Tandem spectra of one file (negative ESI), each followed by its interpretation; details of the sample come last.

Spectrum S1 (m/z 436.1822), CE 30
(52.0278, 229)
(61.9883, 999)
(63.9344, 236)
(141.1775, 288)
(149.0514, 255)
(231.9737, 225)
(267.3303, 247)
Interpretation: Ranked ion formulas (unconfirmed): C18H30NO11-, score 0.22. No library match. The spectrum may be mixed. RT = 28.3 min

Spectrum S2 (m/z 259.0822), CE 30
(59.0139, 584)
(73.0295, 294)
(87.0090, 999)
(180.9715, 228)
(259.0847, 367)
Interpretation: Best ion formula, uncertain: C11H15O7-. The spectrum may be mixed. RT = 28.3 min.
Fragment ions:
259.0847 C11H15O7- precursor
87.0090 C3H3O3-
73.0295 C3H5O2-
59.0139 C2H3O2-
Chance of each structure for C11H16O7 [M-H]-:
0.18 6-[hydroxy(2H-pyran-2-yl)methyl]oxane-2,3,4,5-tetrol, OC1OC(C(O)C2C=CC=CO2)C(O)C(O)C1O
0.07 CC(=O)C1(O)OC(C)C(O)(C(C)=O)C1(O)C(C)=O
0.05 CC(=O)OC1C(C)OC(O)(C(C)=O)C1(O)C(C)=O
0.70 something else

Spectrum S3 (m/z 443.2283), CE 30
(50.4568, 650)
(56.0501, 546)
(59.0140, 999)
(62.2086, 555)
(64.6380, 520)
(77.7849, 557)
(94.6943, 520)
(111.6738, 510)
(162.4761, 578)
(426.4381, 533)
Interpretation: Best ion formula, uncertain: C22H35O9-. Another ion of the same compound would help confirm this. Much of the strong signal is not assigned to this ion. The spectrum may be mixed. RT = 28.3 min

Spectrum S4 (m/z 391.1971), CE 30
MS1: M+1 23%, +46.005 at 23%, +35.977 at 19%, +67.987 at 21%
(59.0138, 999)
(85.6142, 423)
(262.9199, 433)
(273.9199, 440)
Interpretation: Best ion formula, uncertain: C18H31O9-. A better scan would help confirm this. Much of the strong signal is not assigned to this ion. RT = 28.5 min

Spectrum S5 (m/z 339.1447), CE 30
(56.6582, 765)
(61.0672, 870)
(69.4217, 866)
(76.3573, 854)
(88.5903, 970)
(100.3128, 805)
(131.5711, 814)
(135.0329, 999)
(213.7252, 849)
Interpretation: Best ion formula, uncertain: C17H23O7-. Another ion of the same compound would help confirm this. Much of the strong signal is not assigned to this ion. The spectrum may be mixed. RT = 28.2 min

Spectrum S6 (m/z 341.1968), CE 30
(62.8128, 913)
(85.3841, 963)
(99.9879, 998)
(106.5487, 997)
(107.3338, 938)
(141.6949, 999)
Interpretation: Best ion formula, uncertain: C18H29O6-. A better scan would help confirm this. Much of the strong signal is not assigned to this ion. The spectrum may be mixed. RT = 28.4 min

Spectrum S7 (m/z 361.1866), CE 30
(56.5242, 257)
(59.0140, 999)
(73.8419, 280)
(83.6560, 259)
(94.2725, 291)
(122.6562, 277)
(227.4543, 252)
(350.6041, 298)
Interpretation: Best ion formula, uncertain: C17H29O8-. A better scan would help confirm this. Much of the strong signal is not assigned to this ion. The spectrum may be mixed. RT = 28.6 min

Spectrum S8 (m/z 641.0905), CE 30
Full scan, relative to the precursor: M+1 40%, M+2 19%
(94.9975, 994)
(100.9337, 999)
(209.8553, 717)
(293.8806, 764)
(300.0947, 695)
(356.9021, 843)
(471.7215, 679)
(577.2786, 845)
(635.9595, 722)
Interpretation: Reads as inorganic or metal-containing ion. RT = 28.6 min

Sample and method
Organism: Caenorhabditis elegans
Acquired on: Thermo Orbitrap ID-X Tribrid
Material: whole worms (day 1 adults)
Time: day 1 adult
Medium: NGM plates with OP50, 51 mM NaCl
Method: negative mode lipidomics, C18
Genotype: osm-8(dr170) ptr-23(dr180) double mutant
Sample: sample source: C.Elegans tissue
Project: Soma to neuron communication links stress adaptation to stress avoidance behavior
